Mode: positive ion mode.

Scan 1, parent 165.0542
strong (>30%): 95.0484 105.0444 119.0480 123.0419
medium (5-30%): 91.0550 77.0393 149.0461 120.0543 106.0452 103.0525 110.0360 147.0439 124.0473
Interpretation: The ion is C9H9O3+. This scan alone may not settle the call. (p = 0.97). tR 22 s.
Annotated peaks: 77.0393: C6H5+; 95.0484: C6H7O+; 119.0480: C8H7O+; 147.0439: C9H7O2+

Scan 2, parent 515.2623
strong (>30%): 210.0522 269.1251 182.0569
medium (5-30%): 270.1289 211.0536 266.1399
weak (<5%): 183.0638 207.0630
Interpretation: Ion formula probably C28H36N4NaO4+. (p = 0.53). tR 82 s.
Annotated peaks: 182.0569: C10H9NNaO+; 210.0522: C11H9NNaO2+

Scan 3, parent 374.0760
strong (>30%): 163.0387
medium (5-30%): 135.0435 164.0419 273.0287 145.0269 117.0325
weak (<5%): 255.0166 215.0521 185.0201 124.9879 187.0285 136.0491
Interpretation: No annotation. tR 116 s.

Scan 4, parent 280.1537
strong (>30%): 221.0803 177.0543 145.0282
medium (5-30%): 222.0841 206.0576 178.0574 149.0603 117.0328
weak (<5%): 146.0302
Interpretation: [M]+ of C15H22NO4, probably Feruloylcholine, COc1cc(C=CC(=O)OCC[N+](C)(C)C)ccc1O. Likely class: Cinnamic acids and derivatives. (p = 0.77). tR 171 s.
Annotated peaks: 117.0328: C8H5O+; 145.0282: C9H5O2+; 149.0603: C9H9O2+ from *C=Cc1ccc(O)c(OC)c1; 177.0543: C10H9O3+ feruloyl acylium; 221.0803: C12H13O4+ from *CCOC(=O)C=Cc1ccc(O)c(OC)c1
Possible structures for C15H22NO4 [M]+ (probability): Feruloylcholine, COc1cc(C=CC(=O)OCC[N+](C)(C)C)ccc1O: 0.77; COc1ccc(C=CC(=O)OCC[N+](C)(C)C)cc1O: 0.05; none of these: 0.18

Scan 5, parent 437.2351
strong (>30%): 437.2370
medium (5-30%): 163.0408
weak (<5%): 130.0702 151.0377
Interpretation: Ion formula probably C18H38NaO10+. Another ion of the same compound would help confirm this. tR 209 s.

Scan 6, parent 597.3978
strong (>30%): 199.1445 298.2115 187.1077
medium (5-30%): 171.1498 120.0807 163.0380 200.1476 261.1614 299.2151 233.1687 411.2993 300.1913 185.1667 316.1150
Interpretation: Fragments with one fitting formula: 171.1498 C9H19N2O+, 120.0807 C8H10N+. tR 230 s.

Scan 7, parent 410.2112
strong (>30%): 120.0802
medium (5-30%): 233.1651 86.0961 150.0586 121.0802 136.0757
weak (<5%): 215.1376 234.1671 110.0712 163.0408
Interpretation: Likely formula C20H31N3O4S ([M+H]+, ion C20H32N3O4S+). Likely class: Polypeptides. (p = 0.98). tR 237 s.
Annotated peaks: 86.0961: C5H12N+; 120.0802: C8H10N+; 136.0757: C8H10NO+; 150.0586: C5H12NO2S+; 215.1376: C10H19N2O3+; 233.1651: C14H21N2O+
Possible structures for C20H31N3O4S [M+H]+ (probability): Leu-Phe-Met, CSCCC(NC(=O)C(Cc1ccccc1)NC(=O)C(N)CC(C)C)C(=O)O: 0.06; Ile-Phe-Met, CCC(C)C(N)C(=O)NC(Cc1ccccc1)C(=O)NC(CCSC)C(=O)O: 0.06; none of these: 0.88

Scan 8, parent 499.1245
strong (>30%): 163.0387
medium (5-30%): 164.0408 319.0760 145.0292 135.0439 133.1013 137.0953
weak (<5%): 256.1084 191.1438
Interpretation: Tentatively Isochlorogenic acid A, O=C(C=Cc1ccc(O)c(O)c1)OC1CC(O)(C(=O)O)CC(OC(=O)C=Cc2ccc(O)c(O)c2)C1O (C25H24O12, [M+H-H2O]+). Likely class: Organooxygen compounds. (p = 0.63). tR 240 s.
Annotated peaks: 133.1013: C10H13+; 135.0439: C8H7O2+; 137.0953: C9H13O+; 163.0387: C9H7O3+
Possible structures (probability): Isochlorogenic acid A, O=C(C=Cc1ccc(O)c(O)c1)OC1CC(O)(C(=O)O)CC(OC(=O)C=Cc2ccc(O)c(O)c2)C1O as [M+H-H2O]+: 0.63; 3,4-di-O-caffeoylquinic acid, O=C(C=Cc1ccc(O)c(O)c1)OC1CC(O)(C(=O)O)CC(O)C1OC(=O)C=Cc1ccc(O)c(O)c1 as [M+H-H2O]+: 0.06; Cynarin, O=C(C=Cc1ccc(O)c(O)c1)OC1CC(OC(=O)C=Cc2ccc(O)c(O)c2)(C(=O)O)CC(O)C1O as [M+H-H2O]+: 0.06; 3,4-Dicaffeoyl-1,5-quinolactone, O=C(C=Cc1ccc(O)c(O)c1)OC1CC2(O)CC(OC2=O)C1OC(=O)C=Cc1ccc(O)c(O)c1 as [M+H]+: 0.05; none of these: 0.20

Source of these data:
Source given for the study: food metagenome
MS platform: maXis
Sample: method: C18 reverse phase, positive ESI, maXis Impact HD; material: food; extract: ethanol-water
Project: GFOP - Food - Plate1-26;28
Repository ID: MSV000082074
